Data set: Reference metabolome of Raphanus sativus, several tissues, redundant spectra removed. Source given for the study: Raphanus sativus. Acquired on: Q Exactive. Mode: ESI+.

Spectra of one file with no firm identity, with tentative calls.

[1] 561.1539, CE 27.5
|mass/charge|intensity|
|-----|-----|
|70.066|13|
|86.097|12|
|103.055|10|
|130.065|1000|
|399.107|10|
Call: Low-mass fragments fit 130.065 C9H8N+. Ranked ion formulas (unconfirmed): C26H29N2O10S+ (score 0.27, explains 92%).

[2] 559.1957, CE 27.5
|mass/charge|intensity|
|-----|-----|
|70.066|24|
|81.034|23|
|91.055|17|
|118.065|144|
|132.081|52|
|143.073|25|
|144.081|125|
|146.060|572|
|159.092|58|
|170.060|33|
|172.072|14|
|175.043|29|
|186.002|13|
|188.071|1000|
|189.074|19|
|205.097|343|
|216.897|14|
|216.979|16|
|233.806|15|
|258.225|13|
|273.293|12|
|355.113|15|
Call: Low-mass fragments fit 159.092 C10H11N2+, 144.081 C10H10N+, 132.081 C9H10N+, 118.065 C8H8N+.

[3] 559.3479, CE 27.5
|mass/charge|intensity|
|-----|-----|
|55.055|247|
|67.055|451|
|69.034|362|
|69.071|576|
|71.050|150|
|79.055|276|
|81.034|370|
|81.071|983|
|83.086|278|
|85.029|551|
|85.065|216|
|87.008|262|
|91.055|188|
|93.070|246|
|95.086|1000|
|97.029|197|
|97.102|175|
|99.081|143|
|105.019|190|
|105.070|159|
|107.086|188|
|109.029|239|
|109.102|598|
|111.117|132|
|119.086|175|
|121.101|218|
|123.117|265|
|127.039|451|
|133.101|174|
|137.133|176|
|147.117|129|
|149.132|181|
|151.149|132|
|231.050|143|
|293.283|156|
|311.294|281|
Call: Low-mass fragments fit 151.149 C11H19+, 149.132 C11H17+, 147.117 C11H15+, 137.133 C10H17+, 133.101 C10H13+, 127.039 C6H7O3+, 123.117 C9H15+, 121.101 C9H13+, 119.086 C9H11+, 111.117 C8H15+, 109.102 C8H13+, 109.029 C6H5O2+, 107.086 C8H11+, 105.070 C8H9+, 105.019 C3H5O4+, 99.081 C6H11O+, 97.102 C7H13+, 97.029 C5H5O2+, 95.086 C7H11+, 93.070 C7H9+, 91.055 C7H7+, 85.065 C5H9O+, 85.029 C4H5O2+, 71.050 C4H7O+.

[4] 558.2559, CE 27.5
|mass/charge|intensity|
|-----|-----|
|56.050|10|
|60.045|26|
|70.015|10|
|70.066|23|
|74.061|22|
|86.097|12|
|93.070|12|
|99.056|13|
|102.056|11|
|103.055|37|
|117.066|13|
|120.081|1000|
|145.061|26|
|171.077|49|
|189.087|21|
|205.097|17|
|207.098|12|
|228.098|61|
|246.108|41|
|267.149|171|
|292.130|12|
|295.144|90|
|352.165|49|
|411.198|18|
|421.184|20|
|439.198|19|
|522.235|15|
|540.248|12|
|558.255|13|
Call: [M+H]+ of C27H35N5O8; probably CC(O)C(NC(=O)C(CO)NC(=O)CNC(=O)C(Cc1ccccc1)NC(=O)C(N)Cc1ccccc1)C(=O)O or a near isomer. Class: Polypeptides.
Peak assignments: 120.081 C8H10N+; 171.077 C7H11N2O3+; 228.098 C9H14N3O4+; 246.108 C9H16N3O5+; 267.149 C17H19N2O+; 295.144 C18H19N2O2+; 558.255 C27H36N5O8+ (precursor)
Candidates for C27H35N5O8 [M+H]+, with the chance of each: CC(O)C(NC(=O)C(CO)NC(=O)CNC(=O)C(Cc1ccccc1)NC(=O)C(N)Cc1ccccc1)C(=O)O (0.72); none of these (0.28)

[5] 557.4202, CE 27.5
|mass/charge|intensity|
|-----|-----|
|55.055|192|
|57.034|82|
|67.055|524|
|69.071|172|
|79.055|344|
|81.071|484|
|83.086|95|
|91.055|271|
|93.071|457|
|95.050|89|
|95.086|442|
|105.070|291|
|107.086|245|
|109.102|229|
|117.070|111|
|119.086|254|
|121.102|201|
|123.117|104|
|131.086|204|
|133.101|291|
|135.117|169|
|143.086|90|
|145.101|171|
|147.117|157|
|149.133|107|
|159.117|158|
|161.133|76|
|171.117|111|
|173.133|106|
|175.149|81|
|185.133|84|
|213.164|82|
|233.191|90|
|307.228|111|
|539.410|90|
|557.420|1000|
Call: Tentative composition C35H57O5+.
Peak assignments: 55.055 C4H7+; 57.034 C3H5O+; 67.055 C5H7+; 69.071 C5H9+; 79.055 C6H7+; 81.071 C6H9+; 83.086 C6H11+; 91.055 C7H7+; 93.071 C7H9+; 95.050 C6H7O+; 95.086 C7H11+; 105.070 C8H9+; 107.086 C8H11+; 109.102 C8H13+; 117.070 C9H9+; 119.086 C9H11+; 121.102 C9H13+; 123.117 C9H15+; 131.086 C10H11+; 133.101 C10H13+; 135.117 C10H15+; 143.086 C11H11+; 145.101 C11H13+; 147.117 C11H15+; 149.133 C11H17+; 159.117 C12H15+; 161.133 C12H17+; 171.117 C13H15+; 173.133 C13H17+; 175.149 C13H19+; 185.133 C14H17+; 213.164 C16H21+; 233.191 C16H25O+; 307.228 C19H31O3+; 539.410 C35H55O4+; 557.420 C35H57O5+ (precursor)

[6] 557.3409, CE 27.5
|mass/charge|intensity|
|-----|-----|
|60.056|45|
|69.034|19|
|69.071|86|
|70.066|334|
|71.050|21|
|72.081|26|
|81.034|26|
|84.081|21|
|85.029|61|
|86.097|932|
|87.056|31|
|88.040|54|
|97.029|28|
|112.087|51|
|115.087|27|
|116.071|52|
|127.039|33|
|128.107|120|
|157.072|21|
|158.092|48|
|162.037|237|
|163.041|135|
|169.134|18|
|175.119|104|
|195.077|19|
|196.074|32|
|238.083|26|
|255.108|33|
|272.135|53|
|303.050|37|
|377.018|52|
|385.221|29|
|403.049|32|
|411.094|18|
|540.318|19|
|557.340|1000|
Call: Low-mass fragments fit 158.092 C6H12N3O2+, 128.107 C7H14NO+, 116.071 C5H10NO2+, 112.087 C5H10N3+, 88.040 C3H6NO2+, 86.097 C5H12N+, 85.029 C4H5O2+.

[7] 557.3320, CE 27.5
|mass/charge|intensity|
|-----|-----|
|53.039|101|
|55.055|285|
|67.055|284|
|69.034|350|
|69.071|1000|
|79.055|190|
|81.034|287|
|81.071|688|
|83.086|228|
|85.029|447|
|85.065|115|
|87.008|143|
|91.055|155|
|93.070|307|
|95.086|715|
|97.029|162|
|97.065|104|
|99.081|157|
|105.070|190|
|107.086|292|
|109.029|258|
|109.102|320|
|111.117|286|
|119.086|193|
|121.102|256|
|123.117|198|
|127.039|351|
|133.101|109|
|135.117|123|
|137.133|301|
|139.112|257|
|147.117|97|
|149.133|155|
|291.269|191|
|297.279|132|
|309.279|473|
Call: Ion C29H49O10+, likely [M+H]+ of C29H48O10; structure open.
Peak assignments: 53.039 C4H5+; 55.055 C4H7+; 67.055 C5H7+; 69.034 C4H5O+; 69.071 C5H9+; 79.055 C6H7+; 81.034 C5H5O+; 81.071 C6H9+; 83.086 C6H11+; 85.029 C4H5O2+; 85.065 C5H9O+; 87.008 C3H3O3+; 91.055 C7H7+; 93.070 C7H9+; 95.086 C7H11+; 97.029 C5H5O2+; 97.065 C6H9O+; 99.081 C6H11O+; 105.070 C8H9+; 107.086 C8H11+; 109.029 C6H5O2+; 109.102 C8H13+; 111.117 C8H15+; 119.086 C9H11+; 121.102 C9H13+; 123.117 C9H15+; 127.039 C6H7O3+; 133.101 C10H13+; 135.117 C10H15+; 137.133 C10H17+; 139.112 C9H15O+; 147.117 C11H15+; 149.133 C11H17+; 291.269 C20H35O+; 297.279 C19H37O2+; 309.279 C20H37O2+

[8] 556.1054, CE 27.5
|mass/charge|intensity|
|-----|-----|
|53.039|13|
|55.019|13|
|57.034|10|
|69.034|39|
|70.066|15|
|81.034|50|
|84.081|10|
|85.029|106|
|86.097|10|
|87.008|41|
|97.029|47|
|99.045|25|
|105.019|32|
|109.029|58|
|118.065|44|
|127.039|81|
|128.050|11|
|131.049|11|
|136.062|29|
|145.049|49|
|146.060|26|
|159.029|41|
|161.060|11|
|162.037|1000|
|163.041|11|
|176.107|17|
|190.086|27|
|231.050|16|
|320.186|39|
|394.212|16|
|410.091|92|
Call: Low-mass fragments fit 127.039 C6H7O3+, 109.029 C6H5O2+, 85.029 C4H5O2+.

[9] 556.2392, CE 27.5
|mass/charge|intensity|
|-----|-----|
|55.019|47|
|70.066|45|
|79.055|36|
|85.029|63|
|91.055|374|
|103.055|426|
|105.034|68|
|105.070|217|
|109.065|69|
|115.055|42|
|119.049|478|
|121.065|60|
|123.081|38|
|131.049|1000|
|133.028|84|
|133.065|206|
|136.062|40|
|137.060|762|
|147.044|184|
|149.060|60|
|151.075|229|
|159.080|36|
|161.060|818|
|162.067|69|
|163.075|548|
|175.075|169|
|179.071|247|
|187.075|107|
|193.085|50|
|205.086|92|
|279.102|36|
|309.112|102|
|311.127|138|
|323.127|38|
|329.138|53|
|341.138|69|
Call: [M+NH4]+ of C26H34O12; a weak lead is COc1cc(C(OC2OC(CO)C(O)C(O)C2O)C(CO)Oc2ccc(C=CCO)cc2OC)ccc1O or something close to it.
Peak assignments: 55.019 C3H3O+; 85.029 C4H5O2+; 91.055 C7H7+; 103.055 C8H7+; 105.034 C7H5O+; 105.070 C8H9+; 109.065 C7H9O+; 115.055 C9H7+; 119.049 C8H7O+; 121.065 C8H9O+; 131.049 C9H7O+; 133.028 C8H5O2+; 133.065 C9H9O+; 137.060 C8H9O2+; 147.044 C9H7O2+; 149.060 C9H9O2+; 151.075 C9H11O2+; 161.060 C10H9O2+; 163.075 C10H11O2+; 175.075 C11H11O2+; 179.071 C10H11O3+; 187.075 C12H11O2+; 205.086 C12H13O3+; 329.138 C19H21O5+
Candidates for C26H34O12 [M+NH4]+, with the chance of each: Citrusin A, COc1cc(C=CCO)ccc1OC(CO)C(O)c1ccc(OC2OC(CO)C(O)C(O)C2O)c(OC)c1 (0.30); COc1ccc(C(OC2OC(CO)C(O)C(O)C2O)C(CO)Oc2ccc(C=CCO)cc2OC)cc1O (0.13); COc1cc(C(OC2OC(CO)C(O)C(O)C2O)C(CO)Oc2ccc(C=CCO)cc2OC)ccc1O (0.11); COc1cc(C(O)C(CO)Oc2ccc(C=CCOC3OC(CO)C(O)C(O)C3O)cc2OC)ccc1O (0.07); COc1cc(C(O)C(COC2OC(CO)C(O)C(O)C2O)Oc2ccc(C=CCO)cc2OC)ccc1O (0.07); none of these (0.32)

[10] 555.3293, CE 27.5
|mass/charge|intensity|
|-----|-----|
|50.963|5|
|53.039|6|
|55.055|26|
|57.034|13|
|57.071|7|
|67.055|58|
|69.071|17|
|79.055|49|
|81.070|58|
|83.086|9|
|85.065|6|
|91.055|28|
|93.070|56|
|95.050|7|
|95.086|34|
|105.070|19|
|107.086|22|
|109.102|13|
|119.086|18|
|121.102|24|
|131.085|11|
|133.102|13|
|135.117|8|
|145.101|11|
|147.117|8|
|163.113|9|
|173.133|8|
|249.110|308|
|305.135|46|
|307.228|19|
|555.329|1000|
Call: Tentative composition C31H48NaO7+.
Peak assignments: 55.055 C4H7+; 57.034 C3H5O+; 67.055 C5H7+; 69.071 C5H9+; 79.055 C6H7+; 81.070 C6H9+; 91.055 C7H7+; 93.070 C7H9+; 95.086 C7H11+; 105.070 C8H9+; 107.086 C8H11+; 109.102 C8H13+; 119.086 C9H11+; 121.102 C9H13+; 133.102 C10H13+; 249.110 C12H18NaO4+; 307.228 C19H31O3+; 555.329 C31H48NaO7+ (precursor)

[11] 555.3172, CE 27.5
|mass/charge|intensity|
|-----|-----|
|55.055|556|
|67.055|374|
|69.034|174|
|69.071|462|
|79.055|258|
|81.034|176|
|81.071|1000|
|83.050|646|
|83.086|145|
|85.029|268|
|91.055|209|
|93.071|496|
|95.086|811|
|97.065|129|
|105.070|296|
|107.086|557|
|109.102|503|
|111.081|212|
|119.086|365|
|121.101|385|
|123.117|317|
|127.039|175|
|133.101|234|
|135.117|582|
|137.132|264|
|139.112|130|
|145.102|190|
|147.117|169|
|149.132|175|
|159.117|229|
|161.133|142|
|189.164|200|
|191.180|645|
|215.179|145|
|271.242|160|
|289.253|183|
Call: Low-mass fragments fit 161.133 C12H17+, 159.117 C12H15+, 147.117 C11H15+, 145.102 C11H13+, 139.112 C9H15O+, 137.132 C10H17+, 135.117 C10H15+, 133.101 C10H13+, 127.039 C6H7O3+, 123.117 C9H15+, 121.101 C9H13+, 119.086 C9H11+, 111.081 C7H11O+, 109.102 C8H13+, 107.086 C8H11+, 105.070 C8H9+, 97.065 C6H9O+, 95.086 C7H11+, 93.071 C7H9+, 91.055 C7H7+, 85.029 C4H5O2+, 83.086 C6H11+.

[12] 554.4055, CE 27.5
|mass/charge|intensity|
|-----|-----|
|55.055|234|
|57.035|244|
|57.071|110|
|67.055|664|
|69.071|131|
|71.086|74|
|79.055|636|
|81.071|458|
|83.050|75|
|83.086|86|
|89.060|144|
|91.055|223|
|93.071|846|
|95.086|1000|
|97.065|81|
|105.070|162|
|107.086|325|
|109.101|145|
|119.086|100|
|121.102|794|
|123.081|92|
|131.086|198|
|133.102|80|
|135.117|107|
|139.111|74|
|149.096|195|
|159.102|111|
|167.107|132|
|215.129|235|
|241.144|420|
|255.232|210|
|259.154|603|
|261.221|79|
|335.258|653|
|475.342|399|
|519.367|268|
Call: Tentative composition C31H56NO7+.
Peak assignments: 55.055 C4H7+; 57.035 C3H5O+; 57.071 C4H9+; 67.055 C5H7+; 69.071 C5H9+; 71.086 C5H11+; 79.055 C6H7+; 81.071 C6H9+; 83.050 C5H7O+; 83.086 C6H11+; 91.055 C7H7+; 93.071 C7H9+; 95.086 C7H11+; 97.065 C6H9O+; 105.070 C8H9+; 107.086 C8H11+; 109.101 C8H13+; 119.086 C9H11+; 121.102 C9H13+; 123.081 C8H11O+; 131.086 C10H11+; 133.102 C10H13+; 135.117 C10H15+; 139.111 C9H15O+; 149.096 C10H13O+; 159.102 C8H15O3+; 167.107 C10H15O2+; 215.129 C11H19O4+; 241.144 C13H21O4+; 255.232 C16H31O2+; 259.154 C13H23O5+; 261.221 C18H29O+; 335.258 C21H35O3+; 475.342 C29H47O5+

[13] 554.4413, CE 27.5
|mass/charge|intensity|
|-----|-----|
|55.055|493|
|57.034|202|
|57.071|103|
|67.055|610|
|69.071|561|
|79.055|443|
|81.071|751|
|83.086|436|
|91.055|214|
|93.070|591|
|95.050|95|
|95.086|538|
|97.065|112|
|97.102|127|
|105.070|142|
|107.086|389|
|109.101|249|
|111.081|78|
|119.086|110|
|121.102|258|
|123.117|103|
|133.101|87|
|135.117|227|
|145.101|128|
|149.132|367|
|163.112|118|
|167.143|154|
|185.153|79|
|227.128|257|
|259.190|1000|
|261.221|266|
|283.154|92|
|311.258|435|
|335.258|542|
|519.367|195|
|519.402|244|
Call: Tentative composition C32H60NO6+.
Peak assignments: 55.055 C4H7+; 57.034 C3H5O+; 57.071 C4H9+; 67.055 C5H7+; 69.071 C5H9+; 79.055 C6H7+; 81.071 C6H9+; 83.086 C6H11+; 91.055 C7H7+; 93.070 C7H9+; 95.050 C6H7O+; 95.086 C7H11+; 97.065 C6H9O+; 97.102 C7H13+; 105.070 C8H9+; 107.086 C8H11+; 109.101 C8H13+; 111.081 C7H11O+; 119.086 C9H11+; 121.102 C9H13+; 123.117 C9H15+; 133.101 C10H13+; 135.117 C10H15+; 145.101 C11H13+; 149.132 C11H17+; 163.112 C11H15O+; 167.143 C11H19O+; 185.153 C11H21O2+; 227.128 C12H19O4+; 259.190 C14H27O4+; 261.221 C18H29O+; 283.154 C15H23O5+; 311.258 C19H35O3+; 335.258 C21H35O3+

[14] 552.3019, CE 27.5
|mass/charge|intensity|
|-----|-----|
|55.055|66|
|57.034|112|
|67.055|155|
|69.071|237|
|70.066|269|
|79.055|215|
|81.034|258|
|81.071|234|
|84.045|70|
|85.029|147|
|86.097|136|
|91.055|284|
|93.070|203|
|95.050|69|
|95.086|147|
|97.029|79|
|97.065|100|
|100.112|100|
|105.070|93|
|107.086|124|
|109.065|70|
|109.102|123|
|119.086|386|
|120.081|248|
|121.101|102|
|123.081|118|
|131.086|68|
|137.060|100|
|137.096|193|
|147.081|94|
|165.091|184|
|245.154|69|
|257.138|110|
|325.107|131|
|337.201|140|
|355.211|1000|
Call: Tentative composition C25H46NO12+.
Peak assignments: 55.055 C4H7+; 57.034 C3H5O+; 67.055 C5H7+; 69.071 C5H9+; 70.066 C4H8N+; 79.055 C6H7+; 81.034 C5H5O+; 81.071 C6H9+; 84.045 C4H6NO+; 85.029 C4H5O2+; 86.097 C5H12N+; 91.055 C7H7+; 93.070 C7H9+; 95.050 C6H7O+; 95.086 C7H11+; 97.029 C5H5O2+; 97.065 C6H9O+; 100.112 C6H14N+; 105.070 C8H9+; 107.086 C8H11+; 109.065 C7H9O+; 109.102 C8H13+; 119.086 C9H11+; 120.081 C8H10N+; 121.101 C9H13+; 123.081 C8H11O+; 131.086 C10H11+; 137.060 C8H9O2+; 137.096 C9H13O+; 147.081 C10H11O+; 165.091 C10H13O2+; 245.154 C16H21O2+; 257.138 C13H21O5+; 355.211 C19H31O6+

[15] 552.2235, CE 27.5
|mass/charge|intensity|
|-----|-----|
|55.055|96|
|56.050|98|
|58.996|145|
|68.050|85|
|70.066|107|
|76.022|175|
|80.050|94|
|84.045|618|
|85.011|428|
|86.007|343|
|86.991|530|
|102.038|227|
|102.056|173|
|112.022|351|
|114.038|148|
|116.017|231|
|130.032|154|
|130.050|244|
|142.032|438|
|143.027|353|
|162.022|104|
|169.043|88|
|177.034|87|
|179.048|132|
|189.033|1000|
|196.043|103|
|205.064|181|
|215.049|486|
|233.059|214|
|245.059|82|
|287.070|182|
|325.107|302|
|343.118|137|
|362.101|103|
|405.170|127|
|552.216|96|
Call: Tentative composition C22H38N3O11S+.
Peak assignments: 55.055 C4H7+; 56.050 C3H6N+; 58.996 C2H3S+; 68.050 C4H6N+; 70.066 C4H8N+; 76.022 C2H6NS+; 80.050 C5H6N+; 84.045 C4H6NO+; 85.011 C4H5S+; 86.007 C3H4NS+; 86.991 C3H3OS+; 102.038 C4H8NS+; 102.056 C4H8NO2+; 112.022 C5H6NS+; 114.038 C5H8NS+; 116.017 C4H6NOS+; 130.032 C5H8NOS+; 130.050 C5H8NO3+; 142.032 C6H8NOS+; 143.027 C5H7N2OS+; 162.022 C5H8NO3S+; 169.043 C7H9N2OS+; 179.048 C5H11N2O3S+; 196.043 C9H10NO2S+; 215.049 C8H11N2O3S+; 233.059 C8H13N2O4S+; 245.059 C9H13N2O4S+; 405.170 C17H29N2O7S+

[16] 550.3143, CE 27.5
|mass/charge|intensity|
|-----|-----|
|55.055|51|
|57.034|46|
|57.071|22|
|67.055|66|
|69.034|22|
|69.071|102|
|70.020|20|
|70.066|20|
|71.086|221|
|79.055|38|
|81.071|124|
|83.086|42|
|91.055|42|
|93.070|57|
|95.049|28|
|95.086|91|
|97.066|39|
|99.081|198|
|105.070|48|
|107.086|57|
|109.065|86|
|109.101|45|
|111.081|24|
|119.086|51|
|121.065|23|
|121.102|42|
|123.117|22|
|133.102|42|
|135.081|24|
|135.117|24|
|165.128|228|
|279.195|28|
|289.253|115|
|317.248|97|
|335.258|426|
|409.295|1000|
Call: Tentative composition C26H49NO9P+. The call may need more than this one scan.
Peak assignments: 55.055 C4H7+; 57.034 C3H5O+; 67.055 C5H7+; 69.071 C5H9+; 71.086 C5H11+; 81.071 C6H9+; 83.086 C6H11+; 91.055 C7H7+; 93.070 C7H9+; 95.086 C7H11+; 99.081 C6H11O+; 105.070 C8H9+; 107.086 C8H11+; 109.065 C7H9O+; 109.101 C8H13+; 119.086 C9H11+; 121.102 C9H13+; 133.102 C10H13+; 165.128 C11H17O+; 289.253 C20H33O+; 317.248 C21H33O2+; 335.258 C21H35O3+; 409.295 C24H41O5+
